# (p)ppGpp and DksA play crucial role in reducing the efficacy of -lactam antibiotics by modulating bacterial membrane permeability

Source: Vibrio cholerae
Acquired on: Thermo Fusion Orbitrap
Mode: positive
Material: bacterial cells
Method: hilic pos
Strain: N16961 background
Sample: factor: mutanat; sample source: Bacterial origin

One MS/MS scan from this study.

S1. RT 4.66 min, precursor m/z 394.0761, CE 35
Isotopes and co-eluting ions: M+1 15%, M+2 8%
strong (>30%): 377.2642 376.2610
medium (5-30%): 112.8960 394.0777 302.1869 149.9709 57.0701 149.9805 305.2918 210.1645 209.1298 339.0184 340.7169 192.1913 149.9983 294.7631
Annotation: Ion formula C13H17KN5O7+; adduct and structure open. Another ion of the same compound would help confirm this. Much of the strong signal is not assigned to this ion.
